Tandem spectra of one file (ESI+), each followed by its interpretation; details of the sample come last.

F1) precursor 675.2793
675.279:79[C37H40N4NaO7+ precursor] 647.288:43 643.251:103[C36H36N4NaO6+ (CH4O lost)] 615.258:142 600.235:61[C36H35NNaO6+ (CH5N3O lost)] 599.263:56 588.270:883 587.263:999 584.238:739 583.231:92 573.247:213 565.281:460 555.234:115 529.258:200 523.213:71 514.234:74 511.210:48 501.223:73
Ion C37H40N4NaO7+, likely [M+Na]+ of C37H40N4O7; structure open. This scan alone may not settle the call. (p = 0.79). RT = 5.8 min.
Structure candidates for C37H40N4O7 [M+Na]+, most likely first: C=Cc1c(C)c2cc3nc(c(C(=O)C(=O)OC)c4[nH]c(cc5nc(cc1[nH]2)C(C)=C5CC)c(C)c4C(=O)OC)C(CCC(=O)OC)C3C: 0.25; C=Cc1c(C)c2cc3nc(c4c5nc(cc6[nH]c(cc1[nH]2)c(C)c6CC)C(C)=C5C(=O)OC4(OC)C(=O)OC)C(CCC(=O)OC)C3C: 0.11; not listed: 0.64

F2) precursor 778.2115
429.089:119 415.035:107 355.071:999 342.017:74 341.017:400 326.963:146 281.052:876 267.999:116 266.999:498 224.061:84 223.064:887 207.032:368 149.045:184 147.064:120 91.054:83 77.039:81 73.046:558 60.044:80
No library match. Formula: undetermined. Small ions: 91.054 C7H7+, 77.039 C6H5+, 60.044 C2H6NO+. RT = 6.2 min

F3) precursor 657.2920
657.293:313[C36H41N4O8+ precursor] 626.268:110 625.266:999[C35H37N4O7+ (CH4O lost)] 614.306:48 613.303:675[C35H41N4O6+ (CO2 lost)] 598.276:71 597.270:287[C34H37N4O6+ (C2H4O2 lost)] 583.256:40[C33H35N4O6+ (C3H6O2 lost)] 581.276:97[C34H37N4O5+ (C2H4O3 lost)] 553.280:45 538.256:38 537.248:42
Tentative composition C36H41N4O8+. This scan alone may not settle the call. (p = 0.70). RT = 5.4 min

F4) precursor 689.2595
689.257:266[C37H38N4NaO8+ precursor] 661.263:81[C36H38N4NaO7+ (CO lost)] 657.229:224[C36H34N4NaO7+ (CH4O lost)] 629.236:376[C35H34N4NaO6+ (C2H4O2 lost)] 615.222:213 614.215:227[C36H33NNaO7+ (CH5N3O lost)] 607.255:154 602.250:999 601.241:607 599.229:133 598.266:117[C36H37N3NaO4+ (CHNO4 lost)] 598.219:477 587.226:208 586.220:81 579.261:132[C34H35N4O5+ (C3H3NaO3 lost)] 569.213:93 547.234:108 543.233:88
Ion C37H38N4NaO8+, likely [M+Na]+ of C37H38N4O8; structure open. This ion alone may not settle the call. (p = 0.72). RT = 5.4 min

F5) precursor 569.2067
569.206:999[C30H34ClN2O7+ precursor] 557.090:32 501.380:31 449.252:62 311.156:19[C21H24Cl+] 309.169:13[C17H25O5+] 284.229:28 283.076:25[C20H11O2+] 225.061:31 198.014:24[C5H9ClNO5+] 165.004:34[C4H5O7+] 160.096:33[C7H14NO3+] 97.009:91 68.976:29 46.064:273[C2H8N+]
Tentatively CCC(=O)c1ccc(Cl)cc1-c1cc(=O)n(C(CCOC(C)(C)C)C(=O)Nc2ccc(C(=O)O)cc2)cc1OC (C30H33ClN2O7, [M+H]+). This scan alone may not settle the call. (p = 0.65). RT = 6.2 min.
Structure candidates for C30H33ClN2O7 [M+H]+, most likely first: CCC(=O)c1ccc(Cl)cc1-c1cc(=O)n(C(CCOC(C)(C)C)C(=O)Nc2ccc(C(=O)O)cc2)cc1OC: 0.65; not listed: 0.35

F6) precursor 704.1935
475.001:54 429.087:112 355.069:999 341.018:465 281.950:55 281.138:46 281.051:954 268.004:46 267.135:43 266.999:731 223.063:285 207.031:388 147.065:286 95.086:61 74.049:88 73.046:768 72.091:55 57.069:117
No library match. Formula: undetermined. Small ions: 95.086 C7H11+, 57.069 C4H9+. RT = 5.6 min

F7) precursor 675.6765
588.271:809 587.263:743 585.244:407 584.240:396 338.342:638[C22H44NO+] 321.314:532[C22H41O+] 149.133:461[C11H17+] 139.112:322[C9H15O+] 135.117:492[C10H15+] 114.091:432[C6H12NO+] 109.101:397[C8H13+] 97.100:906[C7H13+] 86.059:342[C4H8NO+] 83.085:999[C6H11+] 81.069:739[C6H9+] 71.085:369[C5H11+] 69.069:689[C5H9+] 57.070:661[C4H9+]
Likely the lipid FA 22:1 amide (C22H43NO, [2M+H]+). This ion alone may not settle the call. (p = 0.88). RT = 6.0 min

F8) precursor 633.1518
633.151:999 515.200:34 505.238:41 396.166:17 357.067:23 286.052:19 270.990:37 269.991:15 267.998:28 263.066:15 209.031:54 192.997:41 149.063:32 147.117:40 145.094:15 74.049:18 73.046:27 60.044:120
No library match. Formula: undetermined. Small ions: 147.117 C11H15+, 60.044 C2H6NO+. RT = 5.9 min

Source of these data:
Organism or sample type: Thapsia garganica
Preparation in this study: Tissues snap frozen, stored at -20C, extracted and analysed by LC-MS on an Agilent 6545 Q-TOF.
Study: Thapsia Chemical Defense
Keywords: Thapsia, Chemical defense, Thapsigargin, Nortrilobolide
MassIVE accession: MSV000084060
